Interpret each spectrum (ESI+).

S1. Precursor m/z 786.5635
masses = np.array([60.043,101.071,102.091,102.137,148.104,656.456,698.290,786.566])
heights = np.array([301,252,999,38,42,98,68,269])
Best ion formula, uncertain: C43H81NO9P+. This scan alone may not settle the call. Estimated probability 0.55. tR 516 s.

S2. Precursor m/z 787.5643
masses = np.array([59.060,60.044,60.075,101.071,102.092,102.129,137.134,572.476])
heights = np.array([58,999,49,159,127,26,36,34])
Best ion formula, uncertain: C43H81NO9P+. The selected precursor is its M+1 isotope peak. Estimated probability 0.55. tR 513 s.

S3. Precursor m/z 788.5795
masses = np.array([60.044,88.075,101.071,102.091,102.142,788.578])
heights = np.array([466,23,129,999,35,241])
Low-mass fragments fit 101.071 C4H9N2O+, 60.044 C2H6NO+. No confident formula. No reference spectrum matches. tR 514 s.

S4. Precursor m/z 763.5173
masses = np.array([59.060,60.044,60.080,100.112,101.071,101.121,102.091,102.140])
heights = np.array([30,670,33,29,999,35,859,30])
Low-mass fragments fit 101.071 C4H9N2O+, 60.044 C2H6NO+. No confident formula. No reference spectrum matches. tR 515 s.

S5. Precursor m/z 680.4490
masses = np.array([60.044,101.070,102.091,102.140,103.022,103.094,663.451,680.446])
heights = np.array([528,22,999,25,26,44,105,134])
Tentatively the lipid PS 28:0 (C34H66NO10P, [M+H]+). This scan alone may not settle the call. Estimated probability 0.67. tR 510 s.
Peaks: 60.044 C2H6NO+; 102.091 C5H12NO+; 680.446 C34H67NO10P+ precursor

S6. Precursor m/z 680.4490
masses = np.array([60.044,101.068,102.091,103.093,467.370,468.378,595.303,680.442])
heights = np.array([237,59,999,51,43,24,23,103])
Tentatively the lipid PS 28:0 (C34H66NO10P, [M+H]+). This scan alone may not settle the call. Estimated probability 0.67. tR 505 s.
Peaks: 60.044 C2H6NO+; 102.091 C5H12NO+; 467.370 C28H51O5+; 680.442 C34H67NO10P+ precursor

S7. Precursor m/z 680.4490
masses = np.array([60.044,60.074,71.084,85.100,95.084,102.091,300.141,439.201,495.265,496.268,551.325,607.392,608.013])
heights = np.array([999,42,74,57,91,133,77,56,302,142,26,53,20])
Tentatively the lipid PS 28:0 (C34H66NO10P, [M+H]+). This scan alone may not settle the call. Estimated probability 0.67. tR 512 s.
Peaks: 60.044 C2H6NO+; 71.084 C5H11+; 85.100 C6H13+; 102.091 C5H12NO+; 607.392 C31H60O9P+ (C3H7NO lost)

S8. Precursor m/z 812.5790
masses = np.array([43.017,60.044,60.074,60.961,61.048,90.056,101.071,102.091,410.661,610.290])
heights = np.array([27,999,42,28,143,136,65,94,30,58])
Low-mass fragments fit 101.071 C4H9N2O+, 90.056 C3H8NO2+, 60.044 C2H6NO+. No confident formula. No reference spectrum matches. tR 504 s.

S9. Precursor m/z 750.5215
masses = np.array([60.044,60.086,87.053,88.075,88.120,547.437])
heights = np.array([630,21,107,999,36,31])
Low-mass fragments fit 88.075 C4H10NO+, 60.044 C2H6NO+. No confident formula. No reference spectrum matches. tR 516 s.

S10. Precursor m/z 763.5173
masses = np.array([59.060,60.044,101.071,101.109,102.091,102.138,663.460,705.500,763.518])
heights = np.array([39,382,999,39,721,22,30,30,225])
Low-mass fragments fit 101.071 C4H9N2O+, 60.044 C2H6NO+. No confident formula. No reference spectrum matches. tR 517 s.

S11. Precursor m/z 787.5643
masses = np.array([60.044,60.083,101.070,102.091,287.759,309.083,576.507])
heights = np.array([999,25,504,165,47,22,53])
Best ion formula, uncertain: C43H81NO9P+. The selected precursor is its M+1 isotope peak. Estimated probability 0.66. tR 508 s.

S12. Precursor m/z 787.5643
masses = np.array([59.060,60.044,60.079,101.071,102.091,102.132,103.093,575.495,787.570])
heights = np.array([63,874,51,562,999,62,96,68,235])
Best ion formula, uncertain: C43H81NO9P+. The selected precursor is its M+1 isotope peak. Estimated probability 0.50. tR 512 s.

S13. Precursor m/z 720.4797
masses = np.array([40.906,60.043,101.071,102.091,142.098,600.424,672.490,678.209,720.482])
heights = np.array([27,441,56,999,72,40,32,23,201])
Low-mass fragments fit 101.071 C4H9N2O+, 60.043 C2H6NO+. No confident formula. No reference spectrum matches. tR 506 s.

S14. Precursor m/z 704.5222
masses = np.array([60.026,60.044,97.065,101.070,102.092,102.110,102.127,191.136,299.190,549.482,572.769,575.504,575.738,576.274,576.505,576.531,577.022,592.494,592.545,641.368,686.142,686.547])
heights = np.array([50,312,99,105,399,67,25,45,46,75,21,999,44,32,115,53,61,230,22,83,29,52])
C38H75NO8P+; most likely C38H74NO8P as [M+H]+. No structure assigned. Likely class: Glycerophospholipids. Estimated probability 0.75. tR 504 s.
Peaks: 60.044 C2H6NO+; 97.065 C6H9O+; 102.092 C5H12NO+; 575.504 C37H67O4+; 576.531 C37H70NO3+; 592.494 C36H66NO5+

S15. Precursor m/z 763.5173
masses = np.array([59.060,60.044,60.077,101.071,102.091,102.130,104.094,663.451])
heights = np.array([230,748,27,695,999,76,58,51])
Low-mass fragments fit 101.071 C4H9N2O+, 60.044 C2H6NO+, 59.060 C2H7N2+. No confident formula. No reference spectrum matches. tR 512 s.

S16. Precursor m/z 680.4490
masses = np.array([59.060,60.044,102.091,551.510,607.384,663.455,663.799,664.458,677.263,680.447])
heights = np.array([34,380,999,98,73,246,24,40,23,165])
Tentatively the lipid PS 28:0 (C34H66NO10P, [M+H]+). This scan alone may not settle the call. Estimated probability 0.67. tR 512 s.
Peaks: 60.044 C2H6NO+; 102.091 C5H12NO+; 680.447 C34H67NO10P+ precursor

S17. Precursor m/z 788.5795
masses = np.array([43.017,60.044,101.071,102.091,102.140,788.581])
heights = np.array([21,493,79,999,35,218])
Low-mass fragments fit 101.071 C4H9N2O+, 60.044 C2H6NO+. No confident formula. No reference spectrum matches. tR 517 s.

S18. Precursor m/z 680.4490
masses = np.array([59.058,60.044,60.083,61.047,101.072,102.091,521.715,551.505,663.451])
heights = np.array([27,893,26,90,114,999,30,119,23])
Tentatively the lipid PS 28:0 (C34H66NO10P, [M+H]+). This scan alone may not settle the call. Estimated probability 0.67. tR 508 s.
Peaks: 60.044 C2H6NO+; 102.091 C5H12NO+

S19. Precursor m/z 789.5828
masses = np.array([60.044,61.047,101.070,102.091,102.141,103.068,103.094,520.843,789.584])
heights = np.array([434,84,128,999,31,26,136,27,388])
Low-mass fragments fit 101.070 C4H9N2O+, 60.044 C2H6NO+. No confident formula. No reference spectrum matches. tR 505 s.

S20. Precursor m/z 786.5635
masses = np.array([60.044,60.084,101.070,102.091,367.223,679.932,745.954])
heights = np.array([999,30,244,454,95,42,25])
Best ion formula, uncertain: C43H81NO9P+. This scan alone may not settle the call. Estimated probability 0.77. tR 505 s.
Peaks: 367.223 C17H36O6P+

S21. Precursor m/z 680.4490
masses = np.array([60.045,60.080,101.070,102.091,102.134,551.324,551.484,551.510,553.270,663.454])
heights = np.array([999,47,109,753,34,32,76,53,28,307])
Tentatively the lipid PS 28:0 (C34H66NO10P, [M+H]+). This scan alone may not settle the call. Estimated probability 0.67. tR 512 s.
Peaks: 60.045 C2H6NO+; 60.080 C3H10N+; 102.091 C5H12NO+

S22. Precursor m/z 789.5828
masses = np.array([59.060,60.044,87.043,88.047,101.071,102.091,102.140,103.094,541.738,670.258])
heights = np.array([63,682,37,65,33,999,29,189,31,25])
Low-mass fragments fit 60.044 C2H6NO+, 59.060 C2H7N2+. No confident formula. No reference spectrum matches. tR 505 s.

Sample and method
Sample origin: Thapsia garganica
Preparation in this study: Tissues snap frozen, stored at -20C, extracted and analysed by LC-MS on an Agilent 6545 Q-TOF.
Study: Thapsia Chemical Defense
Accession: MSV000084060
